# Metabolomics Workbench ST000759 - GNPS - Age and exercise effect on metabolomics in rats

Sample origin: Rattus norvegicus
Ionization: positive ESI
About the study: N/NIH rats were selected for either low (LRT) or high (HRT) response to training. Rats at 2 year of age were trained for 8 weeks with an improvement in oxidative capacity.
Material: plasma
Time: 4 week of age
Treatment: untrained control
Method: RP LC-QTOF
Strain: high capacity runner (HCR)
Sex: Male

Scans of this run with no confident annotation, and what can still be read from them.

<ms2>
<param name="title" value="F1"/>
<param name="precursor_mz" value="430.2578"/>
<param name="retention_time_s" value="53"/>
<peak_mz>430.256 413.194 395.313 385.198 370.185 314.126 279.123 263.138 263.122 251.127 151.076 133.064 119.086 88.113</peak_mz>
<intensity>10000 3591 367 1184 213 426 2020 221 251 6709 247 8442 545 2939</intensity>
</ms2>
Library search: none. Formula: undetermined. Small ions: 119.086 C9H11+, 88.113 C5H14N+.

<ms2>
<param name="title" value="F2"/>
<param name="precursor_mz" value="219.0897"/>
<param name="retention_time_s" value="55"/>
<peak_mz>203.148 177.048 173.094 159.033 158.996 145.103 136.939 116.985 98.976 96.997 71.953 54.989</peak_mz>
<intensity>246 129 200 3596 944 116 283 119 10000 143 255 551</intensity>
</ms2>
Reads as metal adduct ion. Confidence 0.71.

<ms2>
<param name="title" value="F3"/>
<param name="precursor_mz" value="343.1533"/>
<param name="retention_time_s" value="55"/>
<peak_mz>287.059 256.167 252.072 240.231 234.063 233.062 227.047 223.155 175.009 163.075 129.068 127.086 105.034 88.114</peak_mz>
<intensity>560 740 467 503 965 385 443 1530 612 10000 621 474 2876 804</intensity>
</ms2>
[M+H]+ of C20H22O5; best candidate, uncertain: Di(propylene glycol) dibenzoate, CC(COCC(C)OC(=O)c1ccccc1)OC(=O)c1ccccc1. A better scan would help confirm this. Confidence 0.56.
Assigned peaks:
  m/z 105.034 C7H5O+
  m/z 163.075 C10H11O2+ (loss of C10H12O3)
Chance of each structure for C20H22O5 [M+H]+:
  Di(propylene glycol) dibenzoate, CC(COCC(C)OC(=O)c1ccccc1)OC(=O)c1ccccc1 56%
  3-(3-benzoyloxypropoxy)propyl benzoate, O=C(OCCCOCCCOC(=O)c1ccccc1)c1ccccc1 4%
  2-(2-benzoyloxypropoxy)propyl benzoate, CC(COC(=O)c1ccccc1)OCC(C)OC(=O)c1ccccc1 3%
  something else 37%

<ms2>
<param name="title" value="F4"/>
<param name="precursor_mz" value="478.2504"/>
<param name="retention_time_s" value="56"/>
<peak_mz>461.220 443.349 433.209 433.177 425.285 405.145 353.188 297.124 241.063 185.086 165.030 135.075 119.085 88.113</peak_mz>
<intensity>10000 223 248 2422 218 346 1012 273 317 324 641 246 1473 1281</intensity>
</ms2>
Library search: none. Formula: undetermined. Small ions: 119.085 C9H11+, 88.113 C5H14N+.

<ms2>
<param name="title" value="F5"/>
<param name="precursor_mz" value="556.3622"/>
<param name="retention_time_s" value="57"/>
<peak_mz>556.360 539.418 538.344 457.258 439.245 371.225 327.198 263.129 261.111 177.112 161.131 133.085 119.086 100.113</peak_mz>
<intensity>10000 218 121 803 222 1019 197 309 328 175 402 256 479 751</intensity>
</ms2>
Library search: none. Formula: undetermined. Small ions: 119.086 C9H11+, 100.113 C6H14N+.

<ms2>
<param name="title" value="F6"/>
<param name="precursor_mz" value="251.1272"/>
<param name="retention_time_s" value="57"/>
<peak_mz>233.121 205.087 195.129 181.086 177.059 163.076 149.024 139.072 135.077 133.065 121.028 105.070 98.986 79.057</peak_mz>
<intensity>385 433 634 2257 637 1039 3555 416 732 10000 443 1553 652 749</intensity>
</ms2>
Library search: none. Candidate ion formulas, none certain: C14H19O4+ (54% of fragment height). The first would be C14H18O4 as [M+H]+. Under C14H19O4+: fragments: 205.087 C12H13O3+, 181.086 C10H13O3+, 163.076 C10H11O2+, 149.024 C8H5O3+, 133.065 C9H9O+, 121.028 C7H5O2+, 105.070 C8H9+. Precursor loses C6H10O4 to 105.070.

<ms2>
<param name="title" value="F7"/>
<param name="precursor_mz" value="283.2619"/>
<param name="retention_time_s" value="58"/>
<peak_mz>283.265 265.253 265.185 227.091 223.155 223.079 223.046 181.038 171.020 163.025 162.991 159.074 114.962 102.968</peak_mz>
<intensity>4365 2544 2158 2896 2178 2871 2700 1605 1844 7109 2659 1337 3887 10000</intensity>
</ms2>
Tentative composition C18H35O2+. Much of the strong signal is not assigned to this ion.

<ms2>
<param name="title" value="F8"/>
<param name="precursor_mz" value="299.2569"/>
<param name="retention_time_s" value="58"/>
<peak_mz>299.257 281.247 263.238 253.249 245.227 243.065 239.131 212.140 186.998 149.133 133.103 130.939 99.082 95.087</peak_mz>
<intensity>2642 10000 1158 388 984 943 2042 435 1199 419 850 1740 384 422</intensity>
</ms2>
Likely formula C18H34O3 ([M+H]+, ion C18H35O3+). A better scan would help confirm this. Confidence 0.75.
Assigned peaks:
  m/z 149.133 C11H17+ (loss of C7H18O3)
  m/z 245.227 C18H29+ (loss of 3 H2O)
  m/z 263.238 C18H31O+ (loss of 2 H2O)
  m/z 281.247 C18H33O2+ (loss of H2O)
  m/z 299.257 precursor
Chance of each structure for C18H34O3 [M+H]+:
  10-Oxooctadecanoic acid, CCCCCCCCC(=O)CCCCCCCCC(=O)O 10%
  12-Oxooctadecanoic acid, CCCCCCC(=O)CCCCCCCCCCC(=O)O 6%
  4-Oxooctadecanoic acid, CCCCCCCCCCCCCCC(=O)CCC(=O)O 3%
  something else 81%

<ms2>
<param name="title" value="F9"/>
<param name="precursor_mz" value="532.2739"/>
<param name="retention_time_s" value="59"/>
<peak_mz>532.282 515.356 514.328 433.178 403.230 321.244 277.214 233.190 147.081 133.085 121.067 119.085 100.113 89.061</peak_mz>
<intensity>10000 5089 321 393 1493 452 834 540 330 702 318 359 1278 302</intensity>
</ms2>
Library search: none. Formula: undetermined. Precursor loses C5H7NO3 to 403.230. Small ions: 100.113 C6H14N+, 89.061 C4H9O2+.

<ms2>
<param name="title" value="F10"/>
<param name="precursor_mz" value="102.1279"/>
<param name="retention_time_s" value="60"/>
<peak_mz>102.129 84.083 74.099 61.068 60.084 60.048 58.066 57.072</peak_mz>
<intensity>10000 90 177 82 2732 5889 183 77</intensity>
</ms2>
Tentative composition C6H16N+.

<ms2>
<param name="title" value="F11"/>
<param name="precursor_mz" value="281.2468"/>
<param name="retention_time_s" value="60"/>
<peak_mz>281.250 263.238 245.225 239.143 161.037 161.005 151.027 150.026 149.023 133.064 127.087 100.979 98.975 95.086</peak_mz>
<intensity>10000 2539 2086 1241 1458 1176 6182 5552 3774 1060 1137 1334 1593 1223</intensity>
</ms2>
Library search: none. Formula: undetermined. Precursor loses H2O to 263.238, 2 H2O to 245.225. Small ions: 95.086 C7H11+.

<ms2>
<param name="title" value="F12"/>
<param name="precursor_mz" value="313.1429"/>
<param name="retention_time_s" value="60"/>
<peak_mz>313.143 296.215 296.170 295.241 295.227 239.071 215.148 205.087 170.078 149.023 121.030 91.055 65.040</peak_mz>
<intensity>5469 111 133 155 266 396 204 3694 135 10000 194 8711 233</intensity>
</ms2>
[M+H]+ of C19H20O4; probably Benzyl butyl phthalate, CCCCOC(=O)c1ccccc1C(=O)OCc1ccccc1 or a near isomer. Class: Benzene and substituted derivatives. Confidence 0.81.
Assigned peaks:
  m/z 91.055 C7H7+
  m/z 149.023 C8H5O3+ (loss of C11H16O)
  m/z 205.087 C12H13O3+ (loss of C7H8O)
  m/z 313.143 precursor
Chance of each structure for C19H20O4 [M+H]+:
  Benzyl butyl phthalate, CCCCOC(=O)c1ccccc1C(=O)OCc1ccccc1 45%
  something else 55%

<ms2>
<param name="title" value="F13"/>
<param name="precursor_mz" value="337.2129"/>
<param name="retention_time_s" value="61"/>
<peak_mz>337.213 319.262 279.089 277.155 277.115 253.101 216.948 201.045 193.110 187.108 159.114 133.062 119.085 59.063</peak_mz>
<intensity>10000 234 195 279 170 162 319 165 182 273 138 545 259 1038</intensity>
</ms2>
Tentative composition C18H34KO3+. This ion alone may not settle the call.

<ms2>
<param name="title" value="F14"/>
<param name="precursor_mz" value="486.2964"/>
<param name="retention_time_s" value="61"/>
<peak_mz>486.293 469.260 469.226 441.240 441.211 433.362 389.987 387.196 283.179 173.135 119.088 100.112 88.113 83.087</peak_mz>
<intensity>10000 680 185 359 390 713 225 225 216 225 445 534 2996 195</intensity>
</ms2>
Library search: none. Formula: undetermined. Precursor loses C2H7N to 441.240. Small ions: 100.112 C6H14N+, 83.087 C6H11+.

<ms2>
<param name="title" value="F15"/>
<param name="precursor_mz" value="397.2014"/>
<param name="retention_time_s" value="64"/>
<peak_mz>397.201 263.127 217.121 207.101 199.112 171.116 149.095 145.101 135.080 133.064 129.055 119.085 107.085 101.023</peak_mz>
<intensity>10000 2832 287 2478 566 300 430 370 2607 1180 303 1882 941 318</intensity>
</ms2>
Tentative composition C24H29O5+. Confidence 0.58.
Assigned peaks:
  m/z 101.023 C4H5O3+
  m/z 107.085 C8H11+
  m/z 119.085 C9H11+
  m/z 129.055 C6H9O3+
  m/z 133.064 C9H9O+
  m/z 135.080 C9H11O+
  m/z 145.101 C11H13+
  m/z 149.095 C10H13O+
  m/z 171.116 C13H15+
  m/z 199.112 C14H15O+ (loss of C10H14O4)
  m/z 207.101 C12H15O3+ (loss of C12H14O2)
  m/z 263.127 C15H19O4+ (loss of C9H10O)
  m/z 397.201 precursor
Chance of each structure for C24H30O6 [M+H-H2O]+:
  Dimethyldibenzylidene sorbitol, Cc1ccc(C2OC3COC(c4ccc(C)c(C)c4)OC3C(C(O)CO)O2)cc1C 10%
  Cc1cc(C)cc(C2OC3COC(c4cc(C)cc(C)c4)OC3C(C(O)CO)O2)c1 3%
  something else 87%

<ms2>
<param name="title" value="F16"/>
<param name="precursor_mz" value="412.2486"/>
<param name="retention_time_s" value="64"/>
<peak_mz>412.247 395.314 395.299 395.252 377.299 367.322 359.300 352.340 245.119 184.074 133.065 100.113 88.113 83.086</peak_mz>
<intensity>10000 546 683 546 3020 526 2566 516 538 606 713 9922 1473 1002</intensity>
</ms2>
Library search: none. Formula: undetermined. Small ions: 100.113 C6H14N+, 83.086 C6H11+.

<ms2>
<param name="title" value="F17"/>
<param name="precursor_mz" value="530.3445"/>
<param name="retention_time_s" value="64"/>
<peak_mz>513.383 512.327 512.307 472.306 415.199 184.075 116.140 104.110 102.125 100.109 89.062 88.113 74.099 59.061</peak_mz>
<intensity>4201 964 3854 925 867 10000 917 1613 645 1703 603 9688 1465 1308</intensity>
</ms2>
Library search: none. Formula: undetermined. Small ions: 88.113 C5H14N+, 59.061 C2H7N2+.

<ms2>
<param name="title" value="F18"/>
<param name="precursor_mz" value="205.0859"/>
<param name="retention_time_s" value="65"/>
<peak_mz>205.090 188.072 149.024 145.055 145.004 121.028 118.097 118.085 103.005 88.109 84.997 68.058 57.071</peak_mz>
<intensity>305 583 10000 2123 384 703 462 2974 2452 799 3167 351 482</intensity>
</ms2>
[M+H-H2O]+ of C12H14O4; best candidate, uncertain: Monobutyl phthalate, CCCCOC(=O)c1ccccc1C(=O)O.

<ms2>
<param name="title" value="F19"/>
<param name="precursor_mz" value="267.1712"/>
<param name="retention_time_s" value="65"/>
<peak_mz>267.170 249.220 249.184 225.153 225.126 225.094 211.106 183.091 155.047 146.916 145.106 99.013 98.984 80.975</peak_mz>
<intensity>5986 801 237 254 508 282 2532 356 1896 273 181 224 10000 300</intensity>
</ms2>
[M+H]+ of C12H27O4P, probably Tributyl phosphate, CCCCOP(=O)(OCCCC)OCCCC. Class: Organic phosphoric acids and derivatives. A better scan would help confirm this. Confidence 0.71.
Assigned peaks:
  m/z 98.984 H4O4P+ (loss of C12H24)
  m/z 155.047 C4H12O4P+ (loss of C8H16)
  m/z 225.126 C9H22O4P+ (loss of C3H6)
  m/z 267.170 precursor
Chance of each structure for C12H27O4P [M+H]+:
  Tributyl phosphate, CCCCOP(=O)(OCCCC)OCCCC 71%
  Triisobutyl phosphate, CC(C)COP(=O)(OCC(C)C)OCC(C)C 5%
  something else 24%

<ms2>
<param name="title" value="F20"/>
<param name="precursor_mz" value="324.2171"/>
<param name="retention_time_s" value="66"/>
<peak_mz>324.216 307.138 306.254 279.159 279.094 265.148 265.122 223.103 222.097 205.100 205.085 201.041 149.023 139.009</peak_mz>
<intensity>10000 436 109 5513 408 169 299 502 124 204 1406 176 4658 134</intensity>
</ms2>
Tentative composition C18H30NO4+. A better scan would help confirm this. Confidence 0.89.
Assigned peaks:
  m/z 149.023 C8H5O3+ (loss of C10H25NO)
  m/z 279.159 C16H23O4+ (loss of C2H7N)
  m/z 324.216 precursor

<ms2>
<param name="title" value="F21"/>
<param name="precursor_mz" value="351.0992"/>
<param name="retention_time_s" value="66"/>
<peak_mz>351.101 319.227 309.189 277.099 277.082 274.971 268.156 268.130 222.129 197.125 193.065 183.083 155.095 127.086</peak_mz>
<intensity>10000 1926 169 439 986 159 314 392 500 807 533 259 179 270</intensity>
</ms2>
Tentative composition C19H20KO4+. This ion alone may not settle the call.

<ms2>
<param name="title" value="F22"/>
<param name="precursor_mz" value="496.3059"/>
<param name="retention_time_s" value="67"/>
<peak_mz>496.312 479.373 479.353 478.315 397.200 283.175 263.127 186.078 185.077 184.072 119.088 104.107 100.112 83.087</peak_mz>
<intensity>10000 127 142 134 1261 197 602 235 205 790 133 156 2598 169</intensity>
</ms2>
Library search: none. Formula: undetermined. Small ions: 104.107 C5H14NO+, 100.112 C6H14N+, 83.087 C6H11+.

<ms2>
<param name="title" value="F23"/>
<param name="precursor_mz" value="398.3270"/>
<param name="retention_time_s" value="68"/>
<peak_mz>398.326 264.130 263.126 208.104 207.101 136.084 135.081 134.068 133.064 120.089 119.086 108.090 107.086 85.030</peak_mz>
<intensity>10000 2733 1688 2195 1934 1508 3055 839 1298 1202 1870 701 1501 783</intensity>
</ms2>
Tentative composition C23H44NO4+. Confidence 0.57.
Assigned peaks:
  m/z 85.030 C4H5O2+
  m/z 107.086 C8H11+
  m/z 119.086 C9H11+
  m/z 133.064 C9H9O+
  m/z 135.081 C9H11O+
  m/z 207.101 C12H15O3+ (loss of C11H29NO)
  m/z 398.326 precursor

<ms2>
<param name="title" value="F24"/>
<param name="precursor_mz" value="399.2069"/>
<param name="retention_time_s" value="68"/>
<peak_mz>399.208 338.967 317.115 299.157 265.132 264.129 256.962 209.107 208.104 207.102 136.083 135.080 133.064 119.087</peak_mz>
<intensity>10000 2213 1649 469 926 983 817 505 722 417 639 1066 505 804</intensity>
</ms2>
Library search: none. Formula: undetermined.

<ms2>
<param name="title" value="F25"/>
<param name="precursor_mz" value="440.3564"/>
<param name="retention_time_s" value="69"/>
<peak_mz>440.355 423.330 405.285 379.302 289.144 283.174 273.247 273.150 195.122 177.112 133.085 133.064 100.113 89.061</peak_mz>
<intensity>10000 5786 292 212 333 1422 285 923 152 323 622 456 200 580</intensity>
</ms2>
[M+NH4]+ of C22H46O7; a weak lead is CCCCCCCCCCOCCOCCOCCOCCOCCOCCO or something close to it. Class: Organooxygen compounds. Confidence 0.56.
Assigned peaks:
  m/z 89.061 C4H9O2+
  m/z 133.085 C6H13O3+
  m/z 177.112 C8H17O4+
  m/z 283.174 C12H27O7+ (loss of C10H23N)
  m/z 423.330 C22H47O7+ (loss of NH3)
  m/z 440.355 precursor
Chance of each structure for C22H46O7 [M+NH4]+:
  CCCCCCCCCCOCCOCCOCCOCCOCCOCCO 56%
  CC(C)CCCCCCCOCCOCCOCCOCCOCCOCCO 5%
  CCCCCC(CCC)COCCOCCOCCOCCOCCOCCO 3%
  something else 36%

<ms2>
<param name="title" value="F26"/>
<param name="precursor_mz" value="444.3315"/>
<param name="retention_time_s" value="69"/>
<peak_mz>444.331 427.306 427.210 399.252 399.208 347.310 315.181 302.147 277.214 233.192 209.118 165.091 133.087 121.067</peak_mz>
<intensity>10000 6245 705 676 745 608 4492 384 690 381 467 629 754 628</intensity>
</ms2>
[M+NH4]+ of C24H42O6; best candidate, uncertain: CC(C)(C)CC(C)(C)c1ccc(OCCOCCOCCOCCOCCO)cc1. Class: Benzene and substituted derivatives. A better scan would help confirm this. Confidence 0.70.
Assigned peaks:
  m/z 165.091 C10H13O2+
  m/z 209.118 C12H17O3+
  m/z 315.181 C16H27O6+ (loss of C8H19N)
  m/z 427.306 C24H43O6+ (loss of NH3)
  m/z 444.331 precursor
Chance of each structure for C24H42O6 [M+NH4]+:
  CC(C)(C)CC(C)(C)c1ccc(OCCOCCOCCOCCOCCO)cc1 70%
  CCCCCC(C)(C)c1ccc(OCCOCCOCCOCCOCCO)cc1 3%
  something else 27%

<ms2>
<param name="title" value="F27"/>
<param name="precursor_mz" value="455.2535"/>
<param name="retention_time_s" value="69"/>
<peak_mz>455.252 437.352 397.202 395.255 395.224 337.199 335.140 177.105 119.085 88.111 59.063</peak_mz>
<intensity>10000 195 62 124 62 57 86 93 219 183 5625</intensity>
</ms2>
Tentative composition C26H35N2O5+. This ion alone may not settle the call.

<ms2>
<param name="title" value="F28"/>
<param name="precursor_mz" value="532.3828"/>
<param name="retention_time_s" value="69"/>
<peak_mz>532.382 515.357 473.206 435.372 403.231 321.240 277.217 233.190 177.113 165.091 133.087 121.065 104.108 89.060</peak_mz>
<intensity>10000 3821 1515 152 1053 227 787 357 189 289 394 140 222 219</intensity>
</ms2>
[M+NH4]+ of C28H50O8, probably CC(C)(C)CC(C)(C)c1ccc(OCCOCCOCCOCCOCCOCCOCCO)cc1. Class: Benzene and substituted derivatives. Confidence 0.72.
Assigned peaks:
  m/z 165.091 C10H13O2+
  m/z 233.190 C16H25O+
  m/z 277.217 C18H29O2+
  m/z 403.231 C20H35O8+ (loss of C8H19N)
  m/z 515.357 C28H51O8+ (loss of NH3)
  m/z 532.382 precursor
Chance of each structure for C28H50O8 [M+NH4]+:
  CC(C)(C)CC(C)(C)c1ccc(OCCOCCOCCOCCOCCOCCOCCO)cc1 72%
  CCCCCC(C)(C)c1ccc(OCCOCCOCCOCCOCCOCCOCCO)cc1 3%
  something else 25%

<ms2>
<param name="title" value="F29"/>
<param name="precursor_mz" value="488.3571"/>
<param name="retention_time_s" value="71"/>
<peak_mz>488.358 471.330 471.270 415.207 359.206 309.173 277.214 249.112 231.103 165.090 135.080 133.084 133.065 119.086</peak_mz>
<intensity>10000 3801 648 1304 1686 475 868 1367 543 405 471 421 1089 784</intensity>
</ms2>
[M+NH4]+ of C26H46O7, probably CC(C)(C)CC(C)(C)c1ccc(OCCOCCOCCOCCOCCOCCO)cc1. Class: Benzene and substituted derivatives. Confidence 0.76.
Assigned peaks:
  m/z 119.086 C9H11+
  m/z 133.065 C9H9O+
  m/z 135.080 C9H11O+
  m/z 231.103 C14H15O3+
  m/z 249.112 C14H17O4+
  m/z 359.206 C18H31O7+ (loss of C8H19N)
  m/z 471.330 C26H47O7+ (loss of NH3)
  m/z 488.358 precursor
Chance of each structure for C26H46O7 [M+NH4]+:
  CC(C)(C)CC(C)(C)c1ccc(OCCOCCOCCOCCOCCOCCO)cc1 76%
  something else 24%
